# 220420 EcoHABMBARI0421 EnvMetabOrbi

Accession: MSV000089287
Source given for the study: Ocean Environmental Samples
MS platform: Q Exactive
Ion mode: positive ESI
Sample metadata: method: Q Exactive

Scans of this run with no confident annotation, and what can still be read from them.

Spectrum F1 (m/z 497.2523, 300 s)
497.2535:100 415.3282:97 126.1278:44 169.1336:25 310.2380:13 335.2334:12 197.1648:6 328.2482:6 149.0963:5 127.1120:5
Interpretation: By mass alone: 169.1336 C9H17N2O+, 149.0963 C10H13O+, 127.1120 C8H15O+, 126.1278 C8H16N+.

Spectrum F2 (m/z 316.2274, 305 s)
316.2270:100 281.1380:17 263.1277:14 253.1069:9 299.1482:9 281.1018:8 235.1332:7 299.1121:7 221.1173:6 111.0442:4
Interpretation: By mass alone: 111.0442 C6H7O2+.

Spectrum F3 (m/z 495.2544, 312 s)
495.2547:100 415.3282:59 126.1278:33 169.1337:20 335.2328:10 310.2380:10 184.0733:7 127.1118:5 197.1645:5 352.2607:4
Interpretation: By mass alone: 169.1337 C9H17N2O+, 127.1118 C8H15O+, 126.1278 C8H16N+.

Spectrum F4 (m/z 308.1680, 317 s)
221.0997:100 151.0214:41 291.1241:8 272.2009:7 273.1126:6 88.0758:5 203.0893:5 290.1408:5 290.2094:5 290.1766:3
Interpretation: Ion formula C17H26NO2S+; adduct and structure open. A better scan would help confirm this.
Annotated peaks: m/z 88.0758 C4H10NO+; m/z 151.0214 C8H7OS+; m/z 203.0893 C13H15S+; m/z 221.0997 C13H17OS+ (loss of C4H9NO)

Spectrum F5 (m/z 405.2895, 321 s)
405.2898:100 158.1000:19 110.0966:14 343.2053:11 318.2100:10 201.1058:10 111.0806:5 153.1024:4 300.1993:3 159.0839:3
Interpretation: By mass alone: 153.1024 C8H13N2O+, 111.0806 C7H11O+, 110.0966 C7H12N+.

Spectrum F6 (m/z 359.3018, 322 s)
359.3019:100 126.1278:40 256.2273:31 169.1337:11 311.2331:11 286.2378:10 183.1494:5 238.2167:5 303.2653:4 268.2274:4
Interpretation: Tentative formulas, best first: C18H39N4O3+ 0.32. By mass alone: 169.1337 C9H17N2O+, 126.1278 C8H16N+.

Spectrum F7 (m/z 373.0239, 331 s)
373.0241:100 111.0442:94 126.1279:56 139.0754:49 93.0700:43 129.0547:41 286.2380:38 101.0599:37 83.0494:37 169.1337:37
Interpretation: By mass alone: 169.1337 C9H17N2O+, 139.0754 C8H11O2+, 129.0547 C6H9O3+, 126.1279 C8H16N+, 111.0442 C6H7O2+, 101.0599 C5H9O2+, 93.0700 C7H9+, 83.0494 C5H7O+.

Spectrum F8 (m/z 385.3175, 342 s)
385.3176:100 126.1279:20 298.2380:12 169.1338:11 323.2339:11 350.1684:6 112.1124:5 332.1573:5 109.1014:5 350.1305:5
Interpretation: Tentative formulas, best first: C20H41N4O3+ 0.12. By mass alone: 169.1338 C9H17N2O+, 126.1279 C8H16N+, 112.1124 C7H14N+, 109.1014 C8H13+.

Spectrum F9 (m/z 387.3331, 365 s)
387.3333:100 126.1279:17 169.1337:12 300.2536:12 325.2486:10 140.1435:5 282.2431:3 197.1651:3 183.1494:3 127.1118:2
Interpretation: Tentative formulas, best first: C20H43N4O3+ 0.86. If right, neutral C20H42N4O3, [M+H]+. Under C20H43N4O3+: fragments: 300.2536 C17H34NO3+, 282.2431 C17H32NO2+, 197.1651 C11H21N2O+, 183.1494 C10H19N2O+, 169.1337 C9H17N2O+, 140.1435 C9H18N+, 127.1118 C8H15O+, 126.1279 C8H16N+.

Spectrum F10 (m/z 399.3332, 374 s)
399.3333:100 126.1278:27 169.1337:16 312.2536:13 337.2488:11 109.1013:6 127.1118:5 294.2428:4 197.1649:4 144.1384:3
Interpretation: Best ion formula, uncertain: C21H43N4O3+.
Annotated peaks: m/z 109.1013 C8H13+; m/z 126.1278 C8H16N+; m/z 127.1118 C8H15O+; m/z 144.1384 C8H18NO+; m/z 169.1337 C9H17N2O+; m/z 197.1649 C11H21N2O+; m/z 294.2428 C18H32NO2+; m/z 312.2536 C18H34NO3+ (loss of C3H9N3); m/z 399.3333 C21H43N4O3+ precursor

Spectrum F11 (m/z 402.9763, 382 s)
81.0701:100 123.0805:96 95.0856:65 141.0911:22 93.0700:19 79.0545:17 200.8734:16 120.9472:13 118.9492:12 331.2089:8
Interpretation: By mass alone: 141.0911 C8H13O2+, 123.0805 C8H11O+, 95.0856 C7H11+, 93.0700 C7H9+, 81.0701 C6H9+, 79.0545 C6H7+.

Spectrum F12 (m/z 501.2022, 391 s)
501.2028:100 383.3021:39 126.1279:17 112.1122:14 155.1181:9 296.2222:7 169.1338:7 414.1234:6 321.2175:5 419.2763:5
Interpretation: By mass alone: 169.1338 C9H17N2O+, 155.1181 C8H15N2O+, 126.1279 C8H16N+, 112.1122 C7H14N+.

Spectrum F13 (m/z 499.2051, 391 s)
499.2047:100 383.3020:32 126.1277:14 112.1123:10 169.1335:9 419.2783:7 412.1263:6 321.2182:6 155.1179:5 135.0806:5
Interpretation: By mass alone: 169.1335 C9H17N2O+, 155.1179 C8H15N2O+, 135.0806 C9H11O+, 126.1277 C8H16N+, 112.1123 C7H14N+.

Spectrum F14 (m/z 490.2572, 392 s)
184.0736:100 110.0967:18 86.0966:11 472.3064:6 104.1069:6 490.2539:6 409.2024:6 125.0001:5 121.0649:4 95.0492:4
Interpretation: Tentative formulas, best first: C23H41NO8P+ 0.13. By mass alone: 110.0967 C7H12N+, 104.1069 C5H14NO+, 86.0966 C5H12N+.

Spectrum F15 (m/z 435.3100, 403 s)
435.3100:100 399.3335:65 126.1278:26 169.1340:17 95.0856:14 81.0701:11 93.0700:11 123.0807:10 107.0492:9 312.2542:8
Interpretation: Neutral losses: HCl to 399.3335. By mass alone: 169.1340 C9H17N2O+, 126.1278 C8H16N+, 123.0807 C8H11O+, 107.0492 C7H7O+, 95.0856 C7H11+, 93.0700 C7H9+, 81.0701 C6H9+.

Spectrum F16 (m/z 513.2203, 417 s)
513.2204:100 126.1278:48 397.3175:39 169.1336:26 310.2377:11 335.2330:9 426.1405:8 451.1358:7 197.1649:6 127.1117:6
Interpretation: By mass alone: 169.1336 C9H17N2O+, 127.1117 C8H15O+, 126.1278 C8H16N+.

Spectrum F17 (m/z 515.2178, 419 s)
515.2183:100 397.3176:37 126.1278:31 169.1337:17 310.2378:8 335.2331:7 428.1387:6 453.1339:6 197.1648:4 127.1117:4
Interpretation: By mass alone: 169.1337 C9H17N2O+, 127.1117 C8H15O+, 126.1278 C8H16N+.

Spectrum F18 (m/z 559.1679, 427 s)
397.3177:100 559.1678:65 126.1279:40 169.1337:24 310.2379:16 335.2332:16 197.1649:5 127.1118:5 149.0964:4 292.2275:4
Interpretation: By mass alone: 169.1337 C9H17N2O+, 126.1279 C8H16N+.

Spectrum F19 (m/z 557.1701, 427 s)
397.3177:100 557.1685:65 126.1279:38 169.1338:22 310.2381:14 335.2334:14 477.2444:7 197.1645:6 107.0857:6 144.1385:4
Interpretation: By mass alone: 169.1338 C9H17N2O+, 126.1279 C8H16N+, 107.0857 C8H11+.

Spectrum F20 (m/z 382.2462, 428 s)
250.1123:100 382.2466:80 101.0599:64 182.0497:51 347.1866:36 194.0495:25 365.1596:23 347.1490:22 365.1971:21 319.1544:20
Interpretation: Ion formula C25H33O3+; adduct and structure open. What was isolated is the M+1 isotope of that ion.

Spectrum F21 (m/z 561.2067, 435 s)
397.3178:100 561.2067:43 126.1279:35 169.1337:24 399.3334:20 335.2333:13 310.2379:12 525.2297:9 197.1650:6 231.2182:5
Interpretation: By mass alone: 169.1337 C9H17N2O+, 126.1279 C8H16N+.

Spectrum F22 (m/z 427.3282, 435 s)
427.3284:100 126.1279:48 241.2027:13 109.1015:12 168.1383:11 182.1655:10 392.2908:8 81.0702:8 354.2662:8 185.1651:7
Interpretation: Tentative formulas, best first: C22H43N4O4+ 0.50. If right, neutral C22H42N4O4, [M+H]+. Under C22H43N4O4+: fragment formulas: 392.2908 C22H38N3O3+, 241.2027 C12H25N4O+, 185.1651 C10H21N2O+, 182.1655 C10H20N3+, 168.1383 C10H18NO+, 126.1279 C8H16N+, 109.1015 C8H13+, 81.0702 C6H9+. Neutral losses: H2O + NH3 to 392.2908.

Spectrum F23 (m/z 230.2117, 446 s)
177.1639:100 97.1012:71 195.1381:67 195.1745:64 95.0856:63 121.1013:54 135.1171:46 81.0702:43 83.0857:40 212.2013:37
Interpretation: C13H28NO2+; most likely C13H27NO2 as [M+H]+. No structure assigned.
Structure candidates for C13H27NO2 [M+H]+, most likely first: 7% NC(=O)CCCCCCCCCCCCO (in silico); 5% 13-amino-tridecanoic acid, NCCCCCCCCCCCCC(=O)O; 5% 12-aminotridecanoic acid, CC(N)CCCCCCCCCCC(=O)O; 83% none of these
Annotated peaks: m/z 81.0702 C6H9+; m/z 83.0857 C6H11+; m/z 95.0856 C7H11+; m/z 97.1012 C7H13+; m/z 121.1013 C9H13+; m/z 135.1171 C10H15+ (loss of C3H13NO2); m/z 177.1639 C13H21+ (loss of 2 H2O + NH3); m/z 195.1745 C13H23O+ (loss of H2O + NH3); m/z 212.2013 C13H26NO+ (loss of H2O)

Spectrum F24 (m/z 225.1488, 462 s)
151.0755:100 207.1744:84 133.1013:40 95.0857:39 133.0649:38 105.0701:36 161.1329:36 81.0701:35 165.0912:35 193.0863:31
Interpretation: C13H21O3+; most likely C13H20O3 as [M+H]+. No structure assigned.
Annotated peaks: m/z 81.0701 C6H9+; m/z 95.0857 C7H11+; m/z 105.0701 C8H9+; m/z 133.1013 C10H13+ (loss of C3H8O3); m/z 151.0755 C9H11O2+ (loss of C4H10O); m/z 161.1329 C12H17+ (loss of CH2O2 + H2O); m/z 165.0912 C10H13O2+ (loss of C3H8O)

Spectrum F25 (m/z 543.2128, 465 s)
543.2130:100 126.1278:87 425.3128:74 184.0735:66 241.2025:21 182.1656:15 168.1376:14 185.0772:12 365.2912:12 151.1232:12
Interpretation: By mass alone: 151.1232 C9H15N2+, 126.1278 C8H16N+.

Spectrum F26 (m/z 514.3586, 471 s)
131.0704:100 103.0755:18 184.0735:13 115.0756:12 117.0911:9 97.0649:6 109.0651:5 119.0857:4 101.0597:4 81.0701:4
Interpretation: C24H52NO10+; most likely C24H48O10 as [M+NH4]+. No structure assigned.
Structure candidates for C24H48O10 [M+NH4]+, most likely first: 13% CC(O)COC(C)COC(C)COC(C)COC(C)COC(C)COC(C)COC(C)C(=O)O (in silico); 10% CC(O)COC(C)COC(C)COC(C)COC(C)COC(C)COC(C)COCCC(=O)O; 4% CC(O)COC(C)COC(C)COC(C)C(=O)OC(C)COC(C)COC(C)COC(C)CO; 73% none of these
Annotated peaks: m/z 81.0701 C6H9+; m/z 97.0649 C6H9O+; m/z 101.0597 C5H9O2+; m/z 103.0755 C5H11O2+; m/z 109.0651 C7H9O+; m/z 115.0756 C6H11O2+; m/z 117.0911 C6H13O2+; m/z 119.0857 C9H11+; m/z 131.0704 C6H11O3+; m/z 184.0735 C9H12O4+•

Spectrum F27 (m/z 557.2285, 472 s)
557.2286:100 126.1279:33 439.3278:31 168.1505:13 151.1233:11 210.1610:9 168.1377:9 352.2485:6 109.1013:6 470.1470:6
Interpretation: By mass alone: 151.1233 C9H15N2+, 126.1279 C8H16N+, 109.1013 C8H13+.

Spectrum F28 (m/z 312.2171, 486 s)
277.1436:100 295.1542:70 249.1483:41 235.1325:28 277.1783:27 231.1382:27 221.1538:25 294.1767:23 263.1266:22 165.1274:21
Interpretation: Best ion formula, uncertain: C17H30NO4+.
Annotated peaks: m/z 165.1274 C11H17O+; m/z 221.1538 C14H21O2+ (loss of C3H9NO2); m/z 231.1382 C15H19O2+ (loss of C2H11NO2); m/z 235.1325 C14H19O3+ (loss of C3H11NO); m/z 249.1483 C15H21O3+ (loss of C2H9NO)

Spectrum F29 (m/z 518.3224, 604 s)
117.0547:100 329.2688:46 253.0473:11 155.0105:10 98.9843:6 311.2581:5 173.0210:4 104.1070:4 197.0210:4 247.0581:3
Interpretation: Probably LPC 16:0, C24H50NO7P, as [M+Na]+. This ion alone may not settle the call.
Annotated peaks: m/z 104.1070 C5H14NO+; m/z 117.0547 C5H9O3+; m/z 311.2581 C19H35O3+; m/z 329.2688 C19H37O4+

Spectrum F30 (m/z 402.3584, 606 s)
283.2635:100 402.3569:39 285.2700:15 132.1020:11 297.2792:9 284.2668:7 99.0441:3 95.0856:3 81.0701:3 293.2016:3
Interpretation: Best ion formula, uncertain: C23H48NO4+. This ion alone may not settle the call.
Annotated peaks: m/z 132.1020 C6H14NO2+; m/z 283.2635 C18H35O2+; m/z 297.2792 C19H37O2+; m/z 402.3569 C23H48NO4+ precursor

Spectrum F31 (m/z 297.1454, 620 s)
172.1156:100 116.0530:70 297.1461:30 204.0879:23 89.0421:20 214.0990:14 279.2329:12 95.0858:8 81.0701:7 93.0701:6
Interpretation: Tentative formulas, best first: C15H25N2S2+ 0.53. If right, neutral C15H24N2S2, [M+H]+. Under C15H25N2S2+: peaks explained: 204.0879 C9H18NS2+, 172.1156 C9H18NS+, 116.0530 C5H10NS+, 95.0858 C7H11+, 93.0701 C7H9+, 89.0421 C4H9S+, 81.0701 C6H9+.

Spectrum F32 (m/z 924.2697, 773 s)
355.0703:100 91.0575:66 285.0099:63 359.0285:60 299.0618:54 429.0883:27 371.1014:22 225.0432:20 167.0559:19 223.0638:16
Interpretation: Likely siloxane background ion.

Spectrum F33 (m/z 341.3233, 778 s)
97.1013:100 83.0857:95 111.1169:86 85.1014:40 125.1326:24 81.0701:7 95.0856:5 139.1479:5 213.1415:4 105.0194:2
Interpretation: C22H45S+; most likely C22H44S as [M+H]+. No structure assigned.
Annotated peaks: m/z 81.0701 C6H9+; m/z 83.0857 C6H11+; m/z 85.1014 C6H13+; m/z 95.0856 C7H11+; m/z 97.1013 C7H13+; m/z 111.1169 C8H15+; m/z 125.1326 C9H17+; m/z 139.1479 C10H19+
